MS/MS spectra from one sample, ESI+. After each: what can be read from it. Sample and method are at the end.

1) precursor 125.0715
strong (>30%): 125.071 [C6H9N2O+ (precursor)] 84.045 [C4H6NO+ (C2H3N lost)] 42.034 [C2H4N+ (C4H5NO lost)]
medium (5-30%): 108.064 107.060 [C6H7N2+ (H2O lost)] 96.056 91.053 68.049 [C4H6N+ (C2H3NO lost)] 66.033 [C4H4N+ (C2H5NO lost)] 56.049 [C3H6N+ (C3H3NO lost)] 43.038 43.018 [C2H3O+ (C4H6N2 lost)]
weak (<5%): 84.072 41.038 [C3H5+ (C3H4N2O lost)]
Result: Ion formula probably C6H9N2O+. This scan alone may not settle the call. Eluted at 3324 s.

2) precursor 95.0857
strong (>30%): 67.055 [C5H7+ (C2H4 lost)] 55.054 [C4H7+ (C3H4 lost)]
medium (5-30%): 95.086 91.054 78.034 68.050 68.038 53.037 [C4H5+ (C3H6 lost)] 41.040
weak (<5%): 53.021
Result: Ion formula probably C7H11+. This scan alone may not settle the call. Eluted at 3286 s.

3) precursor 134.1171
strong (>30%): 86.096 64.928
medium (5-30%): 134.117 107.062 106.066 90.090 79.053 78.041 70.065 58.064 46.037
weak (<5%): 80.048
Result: Ion formula probably C6H16NO2+. This spectrum alone may not be enough to confirm it. Eluted at 3569 s.

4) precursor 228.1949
strong (>30%): 109.101 [C8H13+ (C5H13NO2 lost)] 95.085 [C7H11+ (C6H15NO2 lost)] 83.085 [C6H11+ (C7H15NO2 lost)] 81.070 [C6H9+ (C7H17NO2 lost)] 69.069 [C5H9+ (C8H17NO2 lost)] 67.054 [C5H7+ (C8H19NO2 lost)] 55.054 [C4H7+ (C9H19NO2 lost)]
medium (5-30%): 182.189 [C12H24N+ (CH2O2 lost)] 133.100 [C10H13+ (C3H13NO2 lost)] 121.101 [C9H13+ (C4H13NO2 lost)] 99.079 [C6H11O+ (C7H15NO lost)] 97.100 85.063 73.065 [C4H9O+ (C9H17NO lost)]
Result: Ion C13H26NO2+, likely [M+H]+ of C13H25NO2; structure open. Eluted at 3532 s.
Structure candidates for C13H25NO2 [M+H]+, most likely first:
  0.10 13-aminotridec-8-enoic acid, NCCCCC=CCCCCCCC(=O)O
  0.90 something else

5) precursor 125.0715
strong (>30%): 125.069 84.045 42.035
medium (5-30%): 108.077 108.062 91.054 79.017 69.034 67.029 66.035 55.055 44.013 43.018 41.040
Result: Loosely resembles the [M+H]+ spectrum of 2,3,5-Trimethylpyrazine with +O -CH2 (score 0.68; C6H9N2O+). Low-mass fragments fit 84.045 C4H6NO+, 69.034 C4H5O+, 67.029 C3H3N2+, 55.055 C4H7+, 43.018 C2H3O+, 42.035 C2H4N+. Eluted at 3393 s.

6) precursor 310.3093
strong (>30%): 111.081 109.101 [C8H13+] 97.100 [C7H13+] 95.086 [C7H11+] 83.085 [C6H11+] 81.069 [C6H9+] 71.086 [C5H11+] 69.070 [C5H9+] 57.070 [C4H9+]
medium (5-30%): 310.305 114.090 111.116 [C8H15+ (C12H25NO lost)] 97.066 85.101 [C6H13+]
Result: Ion C20H40NO+, likely [M+H]+ of C20H39NO; structure open. Eluted at 3397 s.

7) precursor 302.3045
strong (>30%): 302.305 [C18H40NO2+ (precursor)]
medium (5-30%): 255.034 88.077 57.070 [C4H9+] 55.055 [C4H7+] 45.034 [C2H5O+] 43.055 [C3H7+] 42.033 [C2H4N+]
weak (<5%): 246.132 243.160 174.122 141.088 97.062 70.064 [C4H8N+]
Result: Ion C18H40NO2+, likely [M+H]+ of C18H39NO2; structure open. Eluted at 3517 s.
Structure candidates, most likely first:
  0.31 2,2'-(Tetradecylimino)diethanol, CCCCCCCCCCCCCCN(CCO)CCO as [M+H]+
  0.06 stearic acid, CCCCCCCCCCCCCCCCCC(=O)O as [M+NH4]+
  0.63 something else

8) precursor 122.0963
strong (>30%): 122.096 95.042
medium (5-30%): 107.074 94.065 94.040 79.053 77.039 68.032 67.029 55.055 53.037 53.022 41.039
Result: Composition C8H12N+; not identified further. Eluted at 3353 s.

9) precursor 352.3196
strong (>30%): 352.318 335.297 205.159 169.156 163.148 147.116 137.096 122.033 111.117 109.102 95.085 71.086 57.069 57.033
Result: Ion formula probably C22H42NO2+. This scan alone may not settle the call. Eluted at 3395 s.

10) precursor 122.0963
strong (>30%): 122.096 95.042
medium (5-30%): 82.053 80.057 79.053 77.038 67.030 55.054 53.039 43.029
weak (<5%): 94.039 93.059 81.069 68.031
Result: Composition C8H12N+; not identified further. Eluted at 3410 s.

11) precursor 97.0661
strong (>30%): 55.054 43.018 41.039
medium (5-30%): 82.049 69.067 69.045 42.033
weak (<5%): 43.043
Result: Low-mass fragments fit 55.054 C4H7+, 43.018 C2H3O+, 41.039 C3H5+. Eluted at 3354 s.

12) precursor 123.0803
strong (>30%): 123.080 [C8H11O+ (precursor)] 108.057 [C7H8O+•] 94.065 81.070 [C6H9+ (C2H2O lost)] 54.034 43.018 [C2H3O+ (C6H8 lost)]
medium (5-30%): 95.058 94.110 93.069 [C7H9+ (CH2O lost)] 79.054 [C6H7+ (C2H4O lost)] 67.055 [C5H7+ (C3H4O lost)] 55.054 [C4H7+ (C4H4O lost)]
Result: Ion C8H11O+, likely [M+H]+ of C8H10O; structure open. Eluted at 3196 s.

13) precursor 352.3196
strong (>30%): 335.292 [C22H39O2+ (NH3 lost)] 135.115 121.099 95.086 [C7H11+] 85.101 [C6H13+] 81.070 [C6H9+]
medium (5-30%): 279.230 [C18H31O2+ (C4H11N lost)] 196.167 137.131 123.118 111.080 [C7H11O+] 101.059 [C5H9O2+] 71.049 [C4H7O+] 69.070 [C5H9+]
Result: Ion formula probably C22H42NO2+. Eluted at 3323 s.

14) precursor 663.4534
strong (>30%): 663.450 [C42H64O4P+ (precursor)] 608.395 607.391 [C38H56O4P+ (C4H8 lost)] 551.320 495.265 [C30H40O4P+ (C12H24 lost)]
medium (5-30%): 608.715 552.338 [C34H49O4P+•] 496.254 439.201 [C26H32O4P+] 351.961 337.276 212.132 177.108 173.154
Result: [M+H]+ of C42H63O4P; probably Tris(2,4-di-tert-butylphenyl)phosphate, CC(C)(C)c1ccc(OP(=O)(Oc2ccc(C(C)(C)C)cc2C(C)(C)C)Oc2ccc(C(C)(C)C)cc2C(C)(C)C)c(C(C)(C)C)c1 or a near isomer. Likely class: Organic phosphoric acids and derivatives. Eluted at 3256 s.
Structure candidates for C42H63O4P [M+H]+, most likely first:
  0.42 Tris(2,4-di-tert-butylphenyl)phosphate, CC(C)(C)c1ccc(OP(=O)(Oc2ccc(C(C)(C)C)cc2C(C)(C)C)Oc2ccc(C(C)(C)C)cc2C(C)(C)C)c(C(C)(C)C)c1
  0.58 something else

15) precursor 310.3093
strong (>30%): 135.114 114.091 [C6H12NO+ (C14H28 lost)] 97.101 [C7H13+] 85.101 [C6H13+] 83.085 [C6H11+] 81.070 [C6H9+] 71.086 [C5H11+] 69.070 [C5H9+] 57.070 [C4H9+] 57.035 43.055 [C3H7+]
medium (5-30%): 195.170 167.143 [C11H19O+ (C9H21N lost)] 98.103
Result: Likely the lipid FA 20:1 amide (C20H39NO, [M+H]+). Eluted at 3260 s.

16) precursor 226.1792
strong (>30%): 210.185 180.172 121.103 97.100 [C7H13+ (C6H11NO2 lost)] 97.063 95.085 [C7H11+ (C6H13NO2 lost)] 91.054 [C7H7+ (C6H17NO2 lost)] 81.070 [C6H9+ (C7H15NO2 lost)] 55.054 [C4H7+ (C9H17NO2 lost)]
medium (5-30%): 96.081 [C6H10N+ (C7H14O2 lost)] 83.084 69.070 [C5H9+ (C8H15NO2 lost)] 57.071 43.054 [C3H7+ (C10H17NO2 lost)]
Result: Ion C13H24NO2+, likely [M+H]+ of C13H23NO2; structure open. Eluted at 3409 s.

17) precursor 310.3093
strong (>30%): 135.117 [C10H15+ (C10H25NO lost)] 128.105 121.100 111.120 101.036 97.102 95.085 [C7H11+] 93.069 [C7H9+] 83.084 [C6H11+] 81.071 69.070 [C5H9+] 57.069 [C4H9+] 55.054 [C4H7+] 44.014 [CH2NO+]
Result: Composition C20H40NO+; not identified further. Eluted at 3535 s.

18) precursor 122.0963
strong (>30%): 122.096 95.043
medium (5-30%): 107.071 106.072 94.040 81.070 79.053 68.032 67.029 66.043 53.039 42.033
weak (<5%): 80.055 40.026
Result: Ion C8H12N+, likely [M+H]+ of C8H11N; structure open. Eluted at 3446 s.

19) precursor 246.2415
strong (>30%): 246.242 [C14H32NO2+ (precursor)] 88.075 [C4H10NO+ (C10H22O lost)]
medium (5-30%): 228.230 [C14H30NO+ (H2O lost)] 228.192 228.133 198.152 187.103 124.086 123.091 115.053 94.071 70.065 [C4H8N+ (C10H24O2 lost)] 68.047 42.034 [C2H4N+]
Result: Ion formula probably C14H32NO2+. Eluted at 3558 s.
Structure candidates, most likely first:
  0.30 Myristic acid, CCCCCCCCCCCCCC(=O)O as [M+NH4]+
  0.06 2-[decyl(2-hydroxyethyl)amino]ethanol, CCCCCCCCCCN(CCO)CCO as [M+H]+
  0.64 something else

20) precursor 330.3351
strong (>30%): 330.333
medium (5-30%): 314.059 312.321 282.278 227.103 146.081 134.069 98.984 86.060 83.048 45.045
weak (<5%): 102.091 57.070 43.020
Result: Low-mass fragments fit 86.060 C4H8NO+, 57.070 C4H9+. Eluted at 3575 s.

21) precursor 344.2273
strong (>30%): 133.086 [C6H13O3+ (piece *CCOCCOCCO)] 89.060 [C4H9O2+ (piece *CCOCCO)] 45.034 [C2H5O+]
medium (5-30%): 269.133 238.173 177.108 163.074 121.099 121.048 116.069 98.062 93.069 [C7H9+] 46.065 45.044
Result: Likely heptaethylene glycol, OCCOCCOCCOCCOCCOCCOCCO (C14H30O8, [M+NH4]+). This scan alone may not settle the call. Eluted at 3379 s.
Structure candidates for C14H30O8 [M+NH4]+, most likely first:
  0.84 heptaethylene glycol, OCCOCCOCCOCCOCCOCCOCCO
  0.16 something else

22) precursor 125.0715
strong (>30%): 125.070 [C6H9N2O+ (precursor)] 84.045 [C4H6NO+ (C2H3N lost)] 42.034 [C2H4N+ (C4H5NO lost)]
medium (5-30%): 107.085 97.075 [C5H9N2+ (CO lost)] 83.062 79.053 69.069 [C5H9+ (CN2O lost)] 69.043 67.018 [C4H3O+ (C2H6N2 lost)] 55.054 [C4H7+ (C2H2N2O lost)] 53.039 [C4H5+ (C2H4N2O lost)] 43.030 43.018 [C2H3O+ (C4H6N2 lost)]
Result: Ion formula probably C6H9N2O+. This scan alone may not settle the call. Eluted at 3428 s.

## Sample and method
Organism: Homo sapiens
Acquired on: 6545 Q-TOF LC/MS
Study: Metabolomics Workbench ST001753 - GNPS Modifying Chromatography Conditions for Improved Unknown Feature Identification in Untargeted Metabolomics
